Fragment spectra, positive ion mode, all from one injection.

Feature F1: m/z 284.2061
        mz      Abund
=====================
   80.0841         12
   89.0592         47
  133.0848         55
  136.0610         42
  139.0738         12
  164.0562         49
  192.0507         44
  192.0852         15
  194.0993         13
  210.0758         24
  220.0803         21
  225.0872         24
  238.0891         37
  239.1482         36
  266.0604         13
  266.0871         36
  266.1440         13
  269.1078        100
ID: The ion is C12H30NO6+. This scan alone may not settle the call. Retention time: 0.8 min.

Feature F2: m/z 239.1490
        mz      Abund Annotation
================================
   74.0463          4
   74.0499          4
   89.0591        100 C4H9O2+ (loss of C6H14O4)
  107.0696          9 C4H11O3+ (loss of C6H12O3)
  133.0853         69 C6H13O3+ (loss of C4H10O3)
  148.8759          4
  151.0952          6 C6H15O4+ (loss of C4H8O2)
  165.0900          6
  175.0746          4
  177.1124          8
  179.0705          9
  179.1060         10
  193.0847          9
  193.1205          6
  221.1147          6
  224.8146          5
  224.9281          4
  239.1450         30 C10H23O6+ precursor
ID: [M+H]+ of C10H22O6, probably pentaethylene glycol, OCCOCCOCCOCCOCCO. Class: Organooxygen compounds. This scan alone may not settle the call. Retention time: 0.1 min.
Ranked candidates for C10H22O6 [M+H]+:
pentaethylene glycol, OCCOCCOCCOCCOCCO, p=0.83
something else, p=0.17

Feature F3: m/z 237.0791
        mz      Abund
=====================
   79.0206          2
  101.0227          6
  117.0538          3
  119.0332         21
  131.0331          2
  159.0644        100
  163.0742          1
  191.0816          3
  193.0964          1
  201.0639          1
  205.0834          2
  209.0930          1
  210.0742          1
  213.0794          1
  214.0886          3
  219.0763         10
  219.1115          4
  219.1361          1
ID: Tentative formulas, best first: C9H17O5S+ (score 0.65, explains 53%). The first would be C9H16O5S as [M+H]+. Under C9H17O5S+: assigned ions: 159.0644 C7H11O4+, 119.0332 C4H7O4+, 101.0227 C4H5O3+. Retention time: 1.0 min.

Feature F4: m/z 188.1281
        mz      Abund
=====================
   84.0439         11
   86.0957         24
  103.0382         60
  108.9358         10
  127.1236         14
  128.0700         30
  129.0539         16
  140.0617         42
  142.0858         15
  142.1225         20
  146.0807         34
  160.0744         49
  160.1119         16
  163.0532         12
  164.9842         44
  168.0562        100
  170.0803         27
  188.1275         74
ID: Ion formula probably C9H18NO3+. Retention time: 1.0 min.

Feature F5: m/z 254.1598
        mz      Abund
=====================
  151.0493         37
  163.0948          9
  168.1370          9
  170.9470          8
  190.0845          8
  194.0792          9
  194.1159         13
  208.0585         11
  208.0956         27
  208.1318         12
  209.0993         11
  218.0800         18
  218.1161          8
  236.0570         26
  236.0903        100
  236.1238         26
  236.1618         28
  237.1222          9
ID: The ion is C10H24NO6+. This scan alone may not settle the call. Retention time: 1.6 min.

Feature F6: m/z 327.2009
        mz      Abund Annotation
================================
   89.0590         93  C4H9O2+
   97.0282         10  C5H5O2+
   98.9834         37
  111.0433        100  C6H7O2+
  116.0692          8
  127.0861         17
  133.0853         83 C6H13O3+ (loss of C8H18O5)
  174.9911          9
  177.1120         10 C8H17O4+ (loss of C6H14O4)
  251.0251         27
  263.1071         10
  281.1138         11
  291.0951         11
  291.1287         10
  309.0240         13
  309.0710         12
  309.1090         41
  309.1552         26
ID: [M+H]+ of C14H30O8, probably heptaethylene glycol, OCCOCCOCCOCCOCCOCCOCCO. Class: Organooxygen compounds. Retention time: 0.8 min.
Ranked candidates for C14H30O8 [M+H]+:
heptaethylene glycol, OCCOCCOCCOCCOCCOCCOCCO, p=0.73
something else, p=0.27

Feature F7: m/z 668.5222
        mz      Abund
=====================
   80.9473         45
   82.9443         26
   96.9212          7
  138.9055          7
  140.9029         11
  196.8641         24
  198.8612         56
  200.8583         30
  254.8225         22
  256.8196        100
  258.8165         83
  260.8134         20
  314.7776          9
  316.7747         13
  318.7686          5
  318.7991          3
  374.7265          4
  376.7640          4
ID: Reads as inorganic or metal-containing ion. Retention time: 0.6 min.

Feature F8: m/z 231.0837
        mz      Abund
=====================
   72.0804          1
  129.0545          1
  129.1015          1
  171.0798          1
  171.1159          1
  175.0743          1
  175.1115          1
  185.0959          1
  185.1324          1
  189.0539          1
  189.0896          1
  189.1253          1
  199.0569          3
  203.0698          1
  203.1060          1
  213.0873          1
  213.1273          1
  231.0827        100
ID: Precursor loses CH4O to 199.0569. By mass alone: 171.1159 C13H15+, 72.0804 C4H10N+. Retention time: 1.0 min.

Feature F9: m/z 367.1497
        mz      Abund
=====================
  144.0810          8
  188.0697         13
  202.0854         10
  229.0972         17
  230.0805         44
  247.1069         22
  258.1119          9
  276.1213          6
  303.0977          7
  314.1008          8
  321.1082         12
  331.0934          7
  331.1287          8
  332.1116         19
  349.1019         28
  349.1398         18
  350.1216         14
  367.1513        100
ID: Precursor loses NH3 to 350.1216, H2O + NH3 to 332.1116. Retention time: 1.2 min.

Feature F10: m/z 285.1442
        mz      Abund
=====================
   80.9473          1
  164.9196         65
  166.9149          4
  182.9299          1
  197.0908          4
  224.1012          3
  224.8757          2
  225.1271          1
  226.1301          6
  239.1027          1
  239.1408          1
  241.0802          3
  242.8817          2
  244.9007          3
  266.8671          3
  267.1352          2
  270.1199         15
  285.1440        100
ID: The ion is C13H21N2O5+. This scan alone may not settle the call. Retention time: 0.7 min.

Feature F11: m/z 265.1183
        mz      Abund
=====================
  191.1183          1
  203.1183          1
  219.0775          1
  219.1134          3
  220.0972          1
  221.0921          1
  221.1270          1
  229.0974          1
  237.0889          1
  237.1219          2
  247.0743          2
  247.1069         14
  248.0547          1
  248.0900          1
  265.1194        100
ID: Precursor loses H2O to 247.1069, CO to 237.1219, CO2 to 221.1270. Tentative formulas, best first: C13H17N2O4+ (score 0.98, explains 43%). The first would be C13H16N2O4 as [M+H]+. Under C13H17N2O4+: peaks explained: 248.0900 C13H14NO4+, 247.1069 C13H15N2O3+, 237.1219 C12H17N2O3+, 221.1270 C12H17N2O2+. Retention time: 1.3 min.

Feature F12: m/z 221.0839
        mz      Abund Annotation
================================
   75.0260          1
   87.0435         73 C4H7O2+ (loss of C5H10O2S)
  101.0226          4 C4H5O3+ (loss of C5H12OS)
  103.0206          1
  117.0541          2
  119.0332         14 C4H7O4+ (loss of C5H10S)
  131.0331          1
  159.0645         73 C7H11O4+ (loss of C2H6S)
  161.0947          1
  165.0540          4
  175.0859          1
  175.1109          1
  179.1060          3
  203.1049          1
  221.0830        100 C9H17O4S+ precursor
ID: Ion formula probably C9H17O4S+. Retention time: 0.9 min.
Ranked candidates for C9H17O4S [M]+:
COC(=O)CC(=O)OCCC[S+](C)C (in silico), p=0.10
C[S+](C)CCCOC(=O)CCC(=O)O (in silico), p=0.03
something else, p=0.87

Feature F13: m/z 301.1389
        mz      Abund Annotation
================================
  213.0862          3 C9H13N2O4+ (loss of C4H8O2)
  238.0939          1
  242.1253          3 C11H18N2O4+•
  253.1175          2 C12H17N2O4+ (loss of CH4O2)
  257.0759          5 C10H13N2O6+ (loss of C3H8)
  258.0791          1
  286.1150         11 C12H18N2O6+•
  287.1183          1
  301.1382        100 C13H21N2O6+ precursor
ID: C13H21N2O6+; most likely C13H20N2O6 as [M+H]+. No structure assigned. Class: Carboxylic acids and derivatives. Retention time: 0.9 min.

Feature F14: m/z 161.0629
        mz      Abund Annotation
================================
   61.0102          2 C2H5S+ (loss of C5H8O2)
   71.0487          3 C4H7O+ (loss of C3H6OS)
   99.0435         25 C5H7O2+ (loss of C2H6S)
  133.0340          4
  151.0446          3
  161.0623        100 C7H13O2S+ precursor
ID: Ion formula probably C7H13O2S+. This scan alone may not settle the call. Retention time: 0.7 min.
Ranked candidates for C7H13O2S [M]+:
[(E)-4-methoxy-4-oxobut-2-enyl]-dimethylsulfanium, COC(=O)C=CC[S+](C)C, p=0.07
C=C(C[S+](C)C)C(=O)OC (in silico), p=0.04
CC(=O)C(=O)CC[S+](C)C (in silico), p=0.03
something else, p=0.86

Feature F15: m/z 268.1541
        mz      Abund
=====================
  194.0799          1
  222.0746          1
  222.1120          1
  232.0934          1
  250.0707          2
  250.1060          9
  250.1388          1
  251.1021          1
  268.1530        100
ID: The ion is C14H22NO4+. This scan alone may not settle the call. Retention time: 1.4 min.

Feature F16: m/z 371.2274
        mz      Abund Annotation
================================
   63.9901          6
   77.0941          7
   89.0592        100  C4H9O2+
   91.0568         27
  107.0693         13 C4H11O3+
  121.0055          7
  133.0854         83 C6H13O3+
  149.1904          7
  165.0903          8 C10H13O2+
  177.1115         18 C8H17O4+ (loss of C8H18O5)
  177.9434          6
  181.0183          8
  229.0891          6
  254.1108          6
  272.0226          6
  285.0080         18
  310.2647          7
  355.0662          8
ID: Ion formula probably C16H35O9+. This scan alone may not settle the call. Retention time: 0.1 min.

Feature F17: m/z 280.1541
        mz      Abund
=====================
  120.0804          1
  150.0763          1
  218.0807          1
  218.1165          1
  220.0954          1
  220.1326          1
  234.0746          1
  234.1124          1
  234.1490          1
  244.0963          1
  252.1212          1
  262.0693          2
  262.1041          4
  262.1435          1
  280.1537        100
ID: Ion formula probably C15H22NO4+. This scan alone may not settle the call. Retention time: 1.5 min.

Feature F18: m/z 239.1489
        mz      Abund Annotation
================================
   89.0590        100 C4H9O2+ (loss of C6H14O4)
  107.0696          8 C4H11O3+ (loss of C6H12O3)
  133.0851         69 C6H13O3+ (loss of C4H10O3)
  151.0964          8 C6H15O4+ (loss of C4H8O2)
  165.0900          6
  177.1121          6 C8H17O4+ (loss of C2H6O2)
  179.0813         12
  179.1048         11
  183.0391         29
  193.0962         14
  194.0800          6
  197.0946          7
  207.1004          7
  211.0737         11
  211.1094          9
  221.0573          9
  221.0912         28
  221.1295         16
ID: [M+H]+ of C10H22O6; a weak lead is pentaethylene glycol, OCCOCCOCCOCCOCCO or something close to it. Retention time: 1.4 min.
Ranked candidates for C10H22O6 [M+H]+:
pentaethylene glycol, OCCOCCOCCOCCOCCO, p=0.43
something else, p=0.57

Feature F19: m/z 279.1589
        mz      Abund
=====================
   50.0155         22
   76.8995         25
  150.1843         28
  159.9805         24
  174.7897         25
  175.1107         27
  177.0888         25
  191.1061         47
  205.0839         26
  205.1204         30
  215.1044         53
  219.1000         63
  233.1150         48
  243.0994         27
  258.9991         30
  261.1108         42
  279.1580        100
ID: The ion is C16H23O4+. Retention time: 0.4 min.

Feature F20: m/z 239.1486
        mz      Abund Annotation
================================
   87.0434          3
   89.0591        100 C4H9O2+ (loss of C6H14O4)
  107.0697          9 C4H11O3+ (loss of C6H12O3)
  133.0852         72 C6H13O3+ (loss of C4H10O3)
  151.0959         10 C6H15O4+ (loss of C4H8O2)
  161.0941          3
  165.0903          4
  177.1117          6 C8H17O4+ (loss of C2H6O2)
  179.0690          6
  179.1051          7
  180.8934          6
  193.0847          4
  193.1213          3
  195.1220          5 C8H19O5+ (loss of C2H4O)
  207.1005          4
  221.0786          4
  221.1153          7
  239.1459         19 C10H23O6+ precursor
ID: Likely pentaethylene glycol, OCCOCCOCCOCCOCCO or a close isomer (C10H22O6, [M+H]+). Class: Organooxygen compounds. Retention time: 0.8 min.
Ranked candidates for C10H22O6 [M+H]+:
pentaethylene glycol, OCCOCCOCCOCCOCCO, p=0.49
something else, p=0.51

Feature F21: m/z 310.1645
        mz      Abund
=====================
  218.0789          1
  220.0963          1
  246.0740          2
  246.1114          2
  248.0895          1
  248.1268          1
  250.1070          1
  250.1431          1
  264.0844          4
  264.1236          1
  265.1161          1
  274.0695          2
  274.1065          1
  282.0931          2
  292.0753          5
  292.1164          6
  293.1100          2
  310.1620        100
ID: Precursor loses C2H4O2 to 250.1431. Retention time: 1.5 min.

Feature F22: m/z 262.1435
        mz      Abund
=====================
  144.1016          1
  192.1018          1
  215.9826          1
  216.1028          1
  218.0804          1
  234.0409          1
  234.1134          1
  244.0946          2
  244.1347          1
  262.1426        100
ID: Ion formula probably C15H20NO3+. Retention time: 1.5 min.

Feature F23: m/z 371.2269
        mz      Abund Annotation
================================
   81.1148          3
   84.0804          3
   87.0441          6  C4H7O2+
   89.0591        100  C4H9O2+
  107.0702         10 C4H11O3+
  130.0859          6
  133.0852         76 C6H13O3+
  136.0751         26
  177.1114         12 C8H17O4+ (loss of C8H18O5)
  239.1495          5
  270.8429          3
  289.8506          3
  308.0768          3
  312.0822          5
  335.0907          5
  339.1190          6
  353.0966         10
  353.1365         15
ID: [M+H]+ of C16H34O9; best candidate, uncertain: Octaethylene glycol, OCCOCCOCCOCCOCCOCCOCCOCCO. This scan alone may not settle the call. Retention time: 0.8 min.
Ranked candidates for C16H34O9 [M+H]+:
Octaethylene glycol, OCCOCCOCCOCCOCCOCCOCCOCCO, p=0.70
something else, p=0.30

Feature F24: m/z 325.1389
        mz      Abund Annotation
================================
  166.0844          1 C9H12NO2+ (loss of C6H9NO4)
  251.1035          2
  261.0834          2
  261.1230          2 C14H17N2O3+ (loss of CH2O2 + H2O)
  262.1062          1 C14H16NO4+ (loss of CH5NO2)
  263.1380          2 C14H19N2O3+ (loss of CH2O3)
  265.1176          2 C13H17N2O4+ (loss of C2H4O2)
  279.0992          4
  279.1329          5 C14H19N2O4+ (loss of CH2O2)
  281.1471          2
  289.0817          3
  289.1166          6 C15H17N2O4+ (loss of 2 H2O)
  307.0912          9
  307.1273         26 C15H19N2O5+ (loss of H2O)
  307.1645          2
  308.0741          2
  308.1111          3 C15H18NO6+ (loss of NH3)
  325.1385        100 C15H21N2O6+ precursor
ID: C15H21N2O6+; most likely C15H20N2O6 as [M+H]+. No structure assigned. Retention time: 1.4 min.

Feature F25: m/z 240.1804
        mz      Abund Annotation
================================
   89.0591          5 C4H9O2+ (loss of C6H17NO3)
  103.0384         11 C4H7O3+ (loss of C6H19NO2)
  107.0696          1
  120.0802        100
  133.0853          5
  151.0958          1
  166.0852          3
  180.1369          2
  194.0803          2
  195.1220         16 C8H19O5+ (loss of C2H7N)
  222.0388          1
  222.0743          2
  222.1114          5
  222.1480          2
ID: The ion is C10H26NO5+. Class: Organooxygen compounds. This scan alone may not settle the call. Retention time: 1.6 min.

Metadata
Source given for the study: environmental samples
Instrument: LTQ Orbitrap Elite
Preparation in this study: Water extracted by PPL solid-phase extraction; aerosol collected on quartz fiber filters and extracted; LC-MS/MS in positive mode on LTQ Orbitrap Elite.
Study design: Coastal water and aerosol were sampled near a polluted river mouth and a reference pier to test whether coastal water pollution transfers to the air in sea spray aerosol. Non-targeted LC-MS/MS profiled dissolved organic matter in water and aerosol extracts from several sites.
Material: seawater or river water
Method: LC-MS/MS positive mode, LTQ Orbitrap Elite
Extract: PPL solid-phase extraction
Latitude and longitude as deposited: 32.87 N, 117.26 W
Setting: pier ocean water
Data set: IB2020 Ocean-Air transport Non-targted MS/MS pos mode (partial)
